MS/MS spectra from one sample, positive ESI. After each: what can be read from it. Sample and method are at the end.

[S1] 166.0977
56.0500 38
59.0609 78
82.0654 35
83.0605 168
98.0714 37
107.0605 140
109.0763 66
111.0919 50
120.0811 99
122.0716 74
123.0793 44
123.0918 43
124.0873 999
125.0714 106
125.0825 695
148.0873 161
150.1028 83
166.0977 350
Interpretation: Likely formula C8H11N3O ([M+H]+, ion C8H12N3O+). Observed at 424 s.
Assigned peaks: 59.0609 C2H7N2+ (C6H5NO lost) | 83.0605 C4H7N2+ (C4H5NO lost) | 107.0605 C6H7N2+ (C2H5NO lost) | 109.0763 C6H9N2+ (C2H3NO lost) | 111.0919 C6H11N2+ (C2HNO lost) | 122.0716 C6H8N3+ (C2H4O lost) | 123.0918 C7H11N2+ (HNCO lost) | 124.0873 C6H10N3+ (C2H2O lost) | 125.0714 C6H9N2O+ (C2H3N lost) | 148.0873 C8H10N3+ (H2O lost) | 166.0977 C8H12N3O+ precursor
Structure candidates for C8H11N3O [M+H]+, most likely first: N-(2,5-dimethylpyrimidin-4-yl)acetamide, CC(=O)Nc1nc(C)ncc1C (in silico), p=9% | CC(=O)Nc1cnc(C)nc1C (in silico), p=4% | CC(=O)Nc1nc(C)cnc1C (in silico), p=4% | none of these, p=83%

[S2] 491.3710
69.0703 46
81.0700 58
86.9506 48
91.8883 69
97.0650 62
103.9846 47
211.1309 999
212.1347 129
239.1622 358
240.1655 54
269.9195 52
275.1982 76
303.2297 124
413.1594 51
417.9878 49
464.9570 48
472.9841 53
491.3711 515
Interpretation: Likely formula C28H52O5 ([M+Na]+, ion C28H52NaO5+). This ion alone may not settle the call. Observed at 421 s.
Assigned peaks: 69.0703 C5H9+ | 81.0700 C6H9+ | 97.0650 C6H9O+ | 211.1309 C10H20NaO3+ | 239.1622 C12H24NaO3+ | 275.1982 C16H28NaO2+ | 303.2297 C18H32NaO2+ (C10H20O3 lost) | 491.3711 C28H52NaO5+ precursor

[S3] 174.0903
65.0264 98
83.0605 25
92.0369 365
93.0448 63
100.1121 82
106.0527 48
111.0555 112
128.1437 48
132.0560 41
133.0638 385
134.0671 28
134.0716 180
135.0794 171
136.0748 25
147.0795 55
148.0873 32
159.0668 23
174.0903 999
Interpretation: Neutral losses: HCN to 147.0795. Low-mass fragments fit 159.0668 C8H7N4+, 134.0716 C7H8N3+, 132.0560 C7H6N3+, 100.1121 C6H14N+. Observed at 422 s.

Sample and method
Organism or sample type: Homo sapiens
Acquired on: Q Exactive
Study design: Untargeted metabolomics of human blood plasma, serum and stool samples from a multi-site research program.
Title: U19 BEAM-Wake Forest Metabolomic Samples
